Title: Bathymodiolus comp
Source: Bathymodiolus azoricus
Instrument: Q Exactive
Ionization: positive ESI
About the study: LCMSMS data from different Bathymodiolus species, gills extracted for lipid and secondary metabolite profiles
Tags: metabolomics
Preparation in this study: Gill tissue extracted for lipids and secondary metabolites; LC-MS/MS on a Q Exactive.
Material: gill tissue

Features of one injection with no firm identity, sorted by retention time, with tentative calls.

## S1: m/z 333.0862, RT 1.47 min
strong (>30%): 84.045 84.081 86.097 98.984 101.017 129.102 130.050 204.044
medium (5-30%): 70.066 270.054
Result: Losses from the precursor: C5H7NO3 to 204.044. Low-mass fragments fit 130.050 C5H8NO3+, 86.097 C5H12N+, 84.081 C5H10N+, 84.045 C4H6NO+, 70.066 C4H8N+. Often a marker: 86.097 (leucine or isoleucine immonium), 84.081 (lysine or pipecolate immonium), 84.045 (glutamate or glutamine fragment); isomers are possible. No confident formula. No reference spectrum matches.

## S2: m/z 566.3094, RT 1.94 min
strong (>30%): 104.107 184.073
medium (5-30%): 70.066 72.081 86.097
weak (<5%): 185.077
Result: Ion formula probably C26H49NO10P+.
Peak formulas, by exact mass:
  70.066: C4H8N+
  72.081: C4H10N+
  86.097: C5H12N+
  104.107: C5H14NO+
  184.073: C5H15NO4P+

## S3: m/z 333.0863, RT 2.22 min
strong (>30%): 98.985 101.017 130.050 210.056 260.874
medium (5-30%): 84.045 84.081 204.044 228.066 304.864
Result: Losses from the precursor: C5H7NO3 to 204.044. Low-mass fragments fit 130.050 C5H8NO3+, 84.081 C5H10N+, 84.045 C4H6NO+. Often a marker: 84.081 (lysine or pipecolate immonium), 84.045 (glutamate or glutamine fragment); isomers are possible. No confident formula. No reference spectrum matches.

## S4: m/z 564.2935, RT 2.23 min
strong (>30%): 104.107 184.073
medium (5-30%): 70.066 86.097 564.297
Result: Ion formula probably C26H47NO10P+.
Peak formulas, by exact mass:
  70.066: C4H8N+
  86.097: C5H12N+
  104.107: C5H14NO+
  184.073: C5H15NO4P+
  564.297: C26H47NO10P+ (precursor)

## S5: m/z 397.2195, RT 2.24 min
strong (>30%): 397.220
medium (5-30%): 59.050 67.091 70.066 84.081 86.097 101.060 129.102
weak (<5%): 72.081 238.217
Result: Low-mass fragments fit 129.102 C6H13N2O+, 101.060 C5H9O2+, 86.097 C5H12N+, 84.081 C5H10N+, 72.081 C4H10N+, 70.066 C4H8N+, 59.050 C3H7O+. Often a marker: 84.081 (lysine or pipecolate immonium), 70.066 (proline immonium); isomers are possible. No confident formula. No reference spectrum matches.

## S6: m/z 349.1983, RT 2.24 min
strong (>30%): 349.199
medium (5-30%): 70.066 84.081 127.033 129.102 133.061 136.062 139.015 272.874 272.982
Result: Low-mass fragments fit 136.062 C5H6N5+, 84.081 C5H10N+, 70.066 C4H8N+. Often a marker: 136.062 (protonated adenine), 84.081 (lysine or pipecolate immonium), 70.066 (proline immonium); isomers are possible. No confident formula. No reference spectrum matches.

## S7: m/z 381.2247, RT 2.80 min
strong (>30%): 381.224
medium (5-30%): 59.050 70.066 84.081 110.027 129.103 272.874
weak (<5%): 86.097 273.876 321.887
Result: Low-mass fragments fit 129.103 C6H13N2O+, 86.097 C5H12N+, 84.081 C5H10N+, 70.066 C4H8N+. Often a marker: 86.097 (leucine or isoleucine immonium), 84.081 (lysine or pipecolate immonium), 70.066 (proline immonium); isomers are possible. No confident formula. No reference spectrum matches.

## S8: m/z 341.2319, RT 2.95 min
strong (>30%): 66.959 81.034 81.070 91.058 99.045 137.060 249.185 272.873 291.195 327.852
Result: Low-mass fragments fit 99.045 C5H7O2+, 81.070 C6H9+, 81.034 C5H5O+. No confident formula. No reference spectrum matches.

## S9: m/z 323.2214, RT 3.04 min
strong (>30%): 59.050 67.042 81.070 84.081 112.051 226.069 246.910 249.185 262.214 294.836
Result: Low-mass fragments fit 112.051 C4H6N3O+, 84.081 C5H10N+, 81.070 C6H9+, 59.050 C3H7O+. Often a marker: 84.081 (lysine or pipecolate immonium); isomers are possible. No confident formula. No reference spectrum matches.

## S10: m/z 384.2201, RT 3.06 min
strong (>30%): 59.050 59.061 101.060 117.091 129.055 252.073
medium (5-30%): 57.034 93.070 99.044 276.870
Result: [M+H]+ of C20H33NO4S; a weak lead is CCCCCC(O)C=CC1C(O)CC2N=C(SCCCC(=O)OC)CC21 or something close to it.
Peak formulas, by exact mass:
  57.034: C3H5O+
  59.050: C3H7O+
  93.070: C7H9+
  99.044: C5H7O2+
  101.060: C5H9O2+
  117.091: C6H13O2+
  129.055: C6H9O3+
Candidates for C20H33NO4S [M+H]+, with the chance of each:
  CCCCCC(O)C=CC1C(O)CC2N=C(SCCCC(=O)OC)CC21 13%
  something else 87%

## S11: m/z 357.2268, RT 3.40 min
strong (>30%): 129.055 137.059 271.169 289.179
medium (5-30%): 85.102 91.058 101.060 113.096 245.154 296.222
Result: Ion formula probably C19H33O6+.
Peak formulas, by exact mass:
  85.102: C6H13+
  101.060: C5H9O2+
  113.096: C7H13O+
  129.055: C6H9O3+
  137.059: C8H9O2+
  245.154: C16H21O2+ loss of C3H12O4
  271.169: C18H23O2+ loss of CH10O4

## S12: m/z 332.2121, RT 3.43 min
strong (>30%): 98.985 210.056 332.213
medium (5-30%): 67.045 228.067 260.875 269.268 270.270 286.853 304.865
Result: No confident formula. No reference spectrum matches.

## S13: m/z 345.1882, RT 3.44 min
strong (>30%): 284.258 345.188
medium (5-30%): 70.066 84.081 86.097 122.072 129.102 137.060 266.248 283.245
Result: Low-mass fragments fit 129.102 C6H13N2O+, 122.072 C6H8N3+, 86.097 C5H12N+, 84.081 C5H10N+, 70.066 C4H8N+. No confident formula. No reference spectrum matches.

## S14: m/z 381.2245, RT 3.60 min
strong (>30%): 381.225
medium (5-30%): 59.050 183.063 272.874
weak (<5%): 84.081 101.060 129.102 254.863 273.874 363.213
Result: Low-mass fragments fit 129.102 C6H13N2O+, 101.060 C5H9O2+, 84.081 C5H10N+, 59.050 C3H7O+. No confident formula. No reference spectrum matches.

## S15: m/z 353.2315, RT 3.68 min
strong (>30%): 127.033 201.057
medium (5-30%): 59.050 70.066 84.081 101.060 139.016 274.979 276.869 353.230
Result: Low-mass fragments fit 101.060 C5H9O2+, 84.081 C5H10N+, 70.066 C4H8N+. No confident formula. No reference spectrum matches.

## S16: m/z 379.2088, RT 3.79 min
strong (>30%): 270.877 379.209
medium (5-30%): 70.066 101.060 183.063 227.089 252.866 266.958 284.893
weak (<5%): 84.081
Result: Ion formula probably C17H27N6O4+.

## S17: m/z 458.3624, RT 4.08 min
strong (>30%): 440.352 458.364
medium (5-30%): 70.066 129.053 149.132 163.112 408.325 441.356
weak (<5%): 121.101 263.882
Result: Ion formula probably C29H48NO3+.
Peak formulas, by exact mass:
  70.066: C4H8N+
  121.101: C9H13+
  149.132: C11H17+
  163.112: C11H15O+
  440.352: C29H46NO2+ loss of H2O
  458.364: C29H48NO3+ (precursor)

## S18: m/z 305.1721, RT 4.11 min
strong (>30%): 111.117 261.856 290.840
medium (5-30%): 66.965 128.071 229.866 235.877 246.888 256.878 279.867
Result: Low-mass fragments fit 128.071 C6H10NO2+, 111.117 C8H15+. No confident formula. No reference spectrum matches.

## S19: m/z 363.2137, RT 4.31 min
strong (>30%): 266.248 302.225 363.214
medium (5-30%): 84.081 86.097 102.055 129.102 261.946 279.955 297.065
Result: Low-mass fragments fit 129.102 C6H13N2O+, 102.055 C4H8NO2+, 86.097 C5H12N+, 84.081 C5H10N+. No confident formula. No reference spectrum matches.

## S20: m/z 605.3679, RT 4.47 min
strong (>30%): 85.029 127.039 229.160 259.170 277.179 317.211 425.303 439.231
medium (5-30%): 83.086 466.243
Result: Low-mass fragments fit 127.039 C6H7O3+, 85.029 C4H5O2+, 83.086 C6H11+. Candidate ion formulas, none certain: C32H54NaO9+, score 0.14. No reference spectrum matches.

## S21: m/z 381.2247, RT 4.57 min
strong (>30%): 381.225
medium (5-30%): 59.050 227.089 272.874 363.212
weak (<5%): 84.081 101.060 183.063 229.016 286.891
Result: Low-mass fragments fit 101.060 C5H9O2+, 84.081 C5H10N+, 59.050 C3H7O+. Often a marker: 84.081 (lysine or pipecolate immonium); isomers are possible. No confident formula. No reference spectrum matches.

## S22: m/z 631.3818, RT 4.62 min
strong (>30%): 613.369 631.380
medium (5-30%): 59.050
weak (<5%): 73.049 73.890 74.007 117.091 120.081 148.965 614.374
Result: Low-mass fragments fit 120.081 C8H10N+, 117.091 C6H13O2+. Candidate ion formulas, none certain: C31H55N2O11+, score 0.16. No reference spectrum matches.

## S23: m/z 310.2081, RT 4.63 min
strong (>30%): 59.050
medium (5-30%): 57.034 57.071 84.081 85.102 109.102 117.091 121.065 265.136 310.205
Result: Low-mass fragments fit 109.102 C8H13+, 85.102 C6H13+, 84.081 C5H10N+, 59.050 C3H7O+, 57.071 C4H9+. No confident formula. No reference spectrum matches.

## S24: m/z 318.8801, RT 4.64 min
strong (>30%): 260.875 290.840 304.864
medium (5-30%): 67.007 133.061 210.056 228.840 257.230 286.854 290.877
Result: Likely inorganic or metal-containing ion.

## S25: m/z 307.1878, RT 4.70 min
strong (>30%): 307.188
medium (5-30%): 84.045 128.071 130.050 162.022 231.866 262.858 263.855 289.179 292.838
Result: Losses from the precursor: H2O to 289.179. Low-mass fragments fit 130.050 C5H8NO3+, 128.071 C6H10NO2+, 84.045 C4H6NO+. Often a marker: 84.045 (glutamate or glutamine fragment); isomers are possible. No confident formula. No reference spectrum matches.

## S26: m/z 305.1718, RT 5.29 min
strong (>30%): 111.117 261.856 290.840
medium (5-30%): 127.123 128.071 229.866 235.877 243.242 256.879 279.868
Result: Low-mass fragments fit 128.071 C6H10NO2+, 127.123 C7H15N2+, 111.117 C8H15+. No confident formula. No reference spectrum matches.

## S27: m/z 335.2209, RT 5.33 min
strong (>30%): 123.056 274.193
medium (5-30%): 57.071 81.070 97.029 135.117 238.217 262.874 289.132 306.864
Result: Low-mass fragments fit 135.117 C10H15+, 123.056 C6H7N2O+, 97.029 C5H5O2+, 81.070 C6H9+, 57.071 C4H9+. No confident formula. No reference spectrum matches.

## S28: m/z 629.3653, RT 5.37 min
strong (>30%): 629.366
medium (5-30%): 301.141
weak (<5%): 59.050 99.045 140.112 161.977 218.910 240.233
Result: Low-mass fragments fit 99.045 C5H7O2+, 59.050 C3H7O+. No confident formula. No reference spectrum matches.

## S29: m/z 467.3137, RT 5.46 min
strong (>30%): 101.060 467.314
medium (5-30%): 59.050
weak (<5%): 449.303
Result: Low-mass fragments fit 101.060 C5H9O2+, 59.050 C3H7O+. No confident formula. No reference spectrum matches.

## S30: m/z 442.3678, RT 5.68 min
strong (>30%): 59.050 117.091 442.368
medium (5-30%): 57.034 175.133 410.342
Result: Losses from the precursor: CH4O to 410.342. Candidate ion formulas, none certain: C29H48NO2+, score 0.90. The first would be C29H47NO2 as [M+H]+. If C29H48NO2+: main product ions: 410.342 C28H44NO+, 117.091 C6H13O2+, 59.050 C3H7O+, 57.034 C3H5O+. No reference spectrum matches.

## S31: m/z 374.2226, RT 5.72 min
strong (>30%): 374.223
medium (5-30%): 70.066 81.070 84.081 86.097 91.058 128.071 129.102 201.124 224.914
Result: Low-mass fragments fit 129.102 C6H13N2O+, 86.097 C5H12N+, 84.081 C5H10N+, 81.070 C6H9+, 70.066 C4H8N+. Often a marker: 86.097 (leucine or isoleucine immonium), 84.081 (lysine or pipecolate immonium), 70.066 (proline immonium); isomers are possible. No confident formula. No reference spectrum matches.

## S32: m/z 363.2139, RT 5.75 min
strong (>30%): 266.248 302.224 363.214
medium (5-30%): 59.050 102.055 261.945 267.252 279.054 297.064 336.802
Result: Low-mass fragments fit 102.055 C4H8NO2+, 59.050 C3H7O+. No confident formula. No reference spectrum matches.

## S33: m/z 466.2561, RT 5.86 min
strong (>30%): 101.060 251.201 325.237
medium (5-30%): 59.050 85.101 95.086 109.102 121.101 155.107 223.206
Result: Ion formula probably C21H41NO8P+. Likely class: Glycerophospholipids.
Peak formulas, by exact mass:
  59.050: C3H7O+
  85.101: C6H13+
  95.086: C7H11+
  101.060: C5H9O2+
  109.102: C8H13+
  121.101: C9H13+
  155.107: C9H15O2+
  223.206: C15H27O+
  251.201: C16H27O2+
  325.237: C19H33O4+ loss of C2H8NO4P

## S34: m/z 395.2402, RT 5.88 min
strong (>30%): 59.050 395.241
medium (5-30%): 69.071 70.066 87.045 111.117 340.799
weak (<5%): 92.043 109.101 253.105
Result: Low-mass fragments fit 111.117 C8H15+, 109.101 C8H13+, 87.045 C4H7O2+, 70.066 C4H8N+, 69.071 C5H9+. Often a marker: 70.066 (proline immonium); isomers are possible. No confident formula. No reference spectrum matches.
